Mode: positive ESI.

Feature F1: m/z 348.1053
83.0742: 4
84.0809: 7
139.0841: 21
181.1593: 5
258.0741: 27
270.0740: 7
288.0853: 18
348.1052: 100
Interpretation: Mass differences fit C2H4O2 to 288.0853. By mass alone: 84.0809 C5H10N+. Observed at 64 s.

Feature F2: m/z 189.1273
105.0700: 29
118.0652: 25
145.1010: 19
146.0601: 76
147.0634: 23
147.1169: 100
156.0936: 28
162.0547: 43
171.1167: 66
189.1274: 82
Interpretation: Ion formula C13H17O+; adduct and structure open. This scan alone may not settle the call. (p = 0.98). Observed at 65 s.
Peaks: m/z 105.0700 C8H9+ (loss of C5H8O); m/z 145.1010 C11H13+ (loss of C2H4O); m/z 147.1169 C11H15+ (loss of C2H2O); m/z 156.0936 C12H12+•; m/z 171.1167 C13H15+ (loss of H2O); m/z 189.1274 C13H17O+ (precursor)

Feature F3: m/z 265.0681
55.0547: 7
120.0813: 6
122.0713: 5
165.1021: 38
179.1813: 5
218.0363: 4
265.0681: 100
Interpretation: Candidate ion formulas, none certain: C9H17N2O3S2+ (score 0.09, explains 63%). By mass alone: 122.0713 C6H8N3+, 55.0547 C4H7+. Observed at 65 s.

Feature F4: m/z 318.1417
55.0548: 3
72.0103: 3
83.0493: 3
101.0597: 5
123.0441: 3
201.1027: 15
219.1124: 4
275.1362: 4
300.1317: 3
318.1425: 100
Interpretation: Candidate ion formulas, none certain: C14H21N3NaO4+ (score 0.30, explains 71%). Mass differences fit H2O to 300.1317, HNCO to 275.1362. By mass alone: 123.0441 C7H7O2+, 101.0597 C5H9O2+, 83.0493 C5H7O+. Observed at 65 s.

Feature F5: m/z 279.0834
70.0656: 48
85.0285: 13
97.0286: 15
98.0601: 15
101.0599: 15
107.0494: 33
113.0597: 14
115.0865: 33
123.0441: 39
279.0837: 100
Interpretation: Candidate ion formulas, none certain: C10H11N6O4+ (score 0.28, explains 71%). By mass alone: 123.0441 C7H7O2+, 115.0865 C5H11N2O+, 113.0597 C6H9O2+, 107.0494 C7H7O+, 101.0599 C5H9O2+, 98.0601 C5H8NO+, 97.0286 C5H5O2+, 85.0285 C4H5O2+, 70.0656 C4H8N+. Observed at 68 s.

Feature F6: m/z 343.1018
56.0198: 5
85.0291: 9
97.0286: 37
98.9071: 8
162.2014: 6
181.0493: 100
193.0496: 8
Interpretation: Tentative composition C15H19O9+. This scan alone may not settle the call. (p = 0.74). Observed at 69 s.
Peaks: m/z 85.0291 C4H5O2+; m/z 97.0286 C5H5O2+; m/z 181.0493 C9H9O4+; m/z 193.0496 C10H9O4+

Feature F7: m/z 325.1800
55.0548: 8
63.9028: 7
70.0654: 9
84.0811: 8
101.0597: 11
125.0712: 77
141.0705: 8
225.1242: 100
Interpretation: By mass alone: 125.0712 C6H9N2O+, 101.0597 C5H9O2+, 84.0811 C5H10N+, 70.0654 C4H8N+. Observed at 70 s.

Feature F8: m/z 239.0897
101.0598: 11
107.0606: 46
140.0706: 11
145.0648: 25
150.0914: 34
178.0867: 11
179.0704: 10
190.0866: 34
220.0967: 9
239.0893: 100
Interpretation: By mass alone: 107.0606 C6H7N2+, 101.0598 C5H9O2+. Observed at 73 s.

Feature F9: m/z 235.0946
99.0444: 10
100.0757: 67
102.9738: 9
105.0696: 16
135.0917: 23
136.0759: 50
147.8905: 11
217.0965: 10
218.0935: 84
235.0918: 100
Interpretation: By mass alone: 105.0696 C8H9+, 100.0757 C5H10NO+, 99.0444 C5H7O2+. Observed at 73 s.

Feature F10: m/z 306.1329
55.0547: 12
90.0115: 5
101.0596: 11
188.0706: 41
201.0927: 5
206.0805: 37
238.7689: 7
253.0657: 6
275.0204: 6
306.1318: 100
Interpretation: Candidate ion formulas, none certain: C16H20NO5+ (score 0.80, explains 58%). Assuming C16H20NO5+: peaks explained: 206.0805 C11H12NO3+, 188.0706 C11H10NO2+, 101.0596 C5H9O2+, 55.0547 C4H7+. Observed at 75 s.

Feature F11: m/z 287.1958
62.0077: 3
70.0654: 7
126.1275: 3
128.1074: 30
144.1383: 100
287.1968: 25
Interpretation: Tentative composition C14H27N2O4+. (p = 0.62). Observed at 77 s.
Peaks: m/z 70.0654 C4H8N+; m/z 128.1074 C7H14NO+; m/z 144.1383 C8H18NO+; m/z 287.1968 C14H27N2O4+ (precursor)
Chance of each structure for C14H26N2O4 [M+H]+: CCOC(=O)NCCC(=O)NCCCC1CCCCO1 (28%); none of these (72%)

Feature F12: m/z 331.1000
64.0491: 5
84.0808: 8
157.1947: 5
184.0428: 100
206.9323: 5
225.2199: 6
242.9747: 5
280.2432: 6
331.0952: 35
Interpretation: By mass alone: 84.0808 C5H10N+. Observed at 77 s.

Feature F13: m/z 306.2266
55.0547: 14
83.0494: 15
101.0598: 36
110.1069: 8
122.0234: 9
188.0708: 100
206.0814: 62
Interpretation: By mass alone: 101.0598 C5H9O2+, 83.0494 C5H7O+, 55.0547 C4H7+. Observed at 80 s.

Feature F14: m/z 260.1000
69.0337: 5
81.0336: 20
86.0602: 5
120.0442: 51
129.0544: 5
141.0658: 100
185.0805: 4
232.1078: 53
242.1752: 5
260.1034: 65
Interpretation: Tentative composition C13H14N3O3+. (p = 0.61). Observed at 87 s.
Peaks: m/z 69.0337 C4H5O+; m/z 81.0336 C5H5O+; m/z 86.0602 C4H8NO+; m/z 120.0442 C7H6NO+; m/z 129.0544 C6H9O3+; m/z 141.0658 C6H9N2O2+; m/z 232.1078 C12H14N3O2+ (loss of CO); m/z 260.1034 C13H14N3O3+ (precursor)

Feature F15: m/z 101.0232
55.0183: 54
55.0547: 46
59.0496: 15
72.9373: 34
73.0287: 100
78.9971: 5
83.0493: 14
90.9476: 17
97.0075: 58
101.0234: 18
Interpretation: Ion formula C4H5O3+; adduct and structure open. Observed at 93 s.

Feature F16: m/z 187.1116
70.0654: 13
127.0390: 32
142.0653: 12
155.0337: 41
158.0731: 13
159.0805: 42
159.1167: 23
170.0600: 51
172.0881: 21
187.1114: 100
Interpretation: Mass differences fit CO to 159.1167, C2H4 to 159.0805. By mass alone: 159.1167 C12H15+, 142.0653 C10H8N+. Observed at 96 s.

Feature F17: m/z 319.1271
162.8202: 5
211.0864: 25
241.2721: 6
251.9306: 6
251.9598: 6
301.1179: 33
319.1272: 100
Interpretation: Candidate ion formulas, none certain: C17H20FN2OS+ (score 0.21, explains 52%). Mass differences fit H2O to 301.1179. Observed at 97 s.

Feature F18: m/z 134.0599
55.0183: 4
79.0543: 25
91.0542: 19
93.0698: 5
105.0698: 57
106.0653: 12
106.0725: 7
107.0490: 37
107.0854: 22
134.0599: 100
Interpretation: C8H8NO+; most likely C8H7NO as [M+H]+. No structure assigned. (p = 0.79). Observed at 97 s.
Peaks: m/z 55.0183 C3H3O+ (loss of C5H5N); m/z 79.0543 C6H7+ (loss of C2HNO); m/z 91.0542 C7H7+ (loss of HNCO); m/z 106.0653 C7H8N+ (loss of CO); m/z 107.0490 C7H7O+ (loss of HCN); m/z 134.0599 C8H8NO+ (precursor)
Chance of each structure: 4-Hydroxyphenylacetonitrile, N#CCc1ccc(O)cc1 as [M+H]+ (7%); 1,2,3,6-Tetrahydrophthalimide, O=C1NC(=O)C2CC=CCC12 as [M+H-H2O]+ (4%); Mandelonitrile, N#CC(O)c1ccccc1 as [M+H]+ (4%); none of these (85%)

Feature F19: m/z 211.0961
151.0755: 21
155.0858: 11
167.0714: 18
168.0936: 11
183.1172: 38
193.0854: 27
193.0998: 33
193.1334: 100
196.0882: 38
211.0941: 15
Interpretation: Tentative composition C11H15O4+. Observed at 98 s.

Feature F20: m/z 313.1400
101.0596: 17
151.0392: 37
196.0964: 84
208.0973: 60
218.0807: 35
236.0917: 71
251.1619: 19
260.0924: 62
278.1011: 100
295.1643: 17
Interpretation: Tentative composition C14H21N2O6+. (p = 0.63). Observed at 99 s.
Peaks: m/z 101.0596 C5H9O2+; m/z 151.0392 C8H7O3+; m/z 196.0964 C10H14NO3+; m/z 208.0973 C11H14NO3+; m/z 218.0807 C12H12NO3+ (loss of C2H9NO3); m/z 236.0917 C12H14NO4+ (loss of C2H7NO2); m/z 260.0924 C14H14NO4+ (loss of 2 H2O + NH3)

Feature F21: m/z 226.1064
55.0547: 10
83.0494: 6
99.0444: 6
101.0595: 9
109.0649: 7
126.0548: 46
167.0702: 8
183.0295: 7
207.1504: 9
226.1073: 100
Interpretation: C11H16NO4+; most likely C11H15NO4 as [M+H]+. No structure assigned. (p = 0.82). Observed at 99 s.
Peaks: m/z 55.0547 C4H7+; m/z 83.0494 C5H7O+; m/z 99.0444 C5H7O2+; m/z 101.0595 C5H9O2+; m/z 109.0649 C7H9O+; m/z 126.0548 C6H8NO2+; m/z 167.0702 C9H11O3+ (loss of C2H5NO); m/z 226.1073 C11H16NO4+ (precursor)

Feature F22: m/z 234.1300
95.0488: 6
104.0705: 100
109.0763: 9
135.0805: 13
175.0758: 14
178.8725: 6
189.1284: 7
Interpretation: Unassigned. Observed at 99 s.

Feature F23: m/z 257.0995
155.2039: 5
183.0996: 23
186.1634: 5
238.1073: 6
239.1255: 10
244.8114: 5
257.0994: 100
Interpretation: Tentative composition C10H18NaO6+. Another ion of the same compound would help confirm this. Observed at 102 s.

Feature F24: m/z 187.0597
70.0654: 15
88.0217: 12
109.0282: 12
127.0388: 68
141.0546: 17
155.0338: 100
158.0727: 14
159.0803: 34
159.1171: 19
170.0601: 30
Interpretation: Mass differences fit CH4O to 155.0338, CH2O2 to 141.0546, C2H4O2 to 127.0388. By mass alone: 155.0338 C7H7O4+, 141.0546 C7H9O3+, 127.0388 C6H7O3+, 109.0282 C6H5O2+. Observed at 102 s.

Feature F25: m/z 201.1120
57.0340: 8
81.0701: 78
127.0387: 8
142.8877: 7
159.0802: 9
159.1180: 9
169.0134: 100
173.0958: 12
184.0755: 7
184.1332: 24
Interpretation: Tentative composition C10H17O4+. Another ion of the same compound would help confirm this. Observed at 105 s.

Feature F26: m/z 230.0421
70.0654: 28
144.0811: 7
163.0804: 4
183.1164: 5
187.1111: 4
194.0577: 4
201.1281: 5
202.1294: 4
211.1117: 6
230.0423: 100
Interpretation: Tentative composition C10H9NNaO4+. Another ion of the same compound would help confirm this. Observed at 105 s.

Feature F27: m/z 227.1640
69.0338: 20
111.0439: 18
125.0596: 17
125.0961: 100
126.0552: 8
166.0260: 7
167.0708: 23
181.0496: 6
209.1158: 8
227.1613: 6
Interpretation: Tentative composition C13H23O3+. (p = 0.79). Observed at 107 s.
Peaks: m/z 69.0338 C4H5O+; m/z 111.0439 C6H7O2+; m/z 125.0596 C7H9O2+; m/z 125.0961 C8H13O+

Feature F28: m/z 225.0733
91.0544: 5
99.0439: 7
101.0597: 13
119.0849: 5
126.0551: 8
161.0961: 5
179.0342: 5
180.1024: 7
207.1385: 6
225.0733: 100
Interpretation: Tentative composition C9H14NaO5+. This spectrum alone may not be enough to confirm it. (p = 0.58). Observed at 107 s.
Peaks: m/z 91.0544 C7H7+; m/z 99.0439 C5H7O2+; m/z 101.0597 C5H9O2+; m/z 225.0733 C9H14NaO5+ (precursor)

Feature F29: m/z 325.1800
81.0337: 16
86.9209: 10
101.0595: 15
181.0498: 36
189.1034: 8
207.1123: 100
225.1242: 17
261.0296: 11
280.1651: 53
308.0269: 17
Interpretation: By mass alone: 101.0595 C5H9O2+, 81.0337 C5H5O+. Observed at 108 s.

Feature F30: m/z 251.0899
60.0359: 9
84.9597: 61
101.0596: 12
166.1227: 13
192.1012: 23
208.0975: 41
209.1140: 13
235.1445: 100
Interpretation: Tentative composition C13H15O5+. May be an in-source fragment. Some main peaks are unassigned, so the spectrum may be mixed. Observed at 109 s.

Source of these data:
Sample origin: Homo sapiens
Acquired on: Q Exactive
Preparation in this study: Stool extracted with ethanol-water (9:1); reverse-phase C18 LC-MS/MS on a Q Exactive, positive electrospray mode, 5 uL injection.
Treatment: sleep restriction/sleep loss
Extract: ethanol-water (9:1)
Material: stool
Method: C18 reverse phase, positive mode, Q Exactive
Time: visit 2
Dataset: ONR Primary - Stool
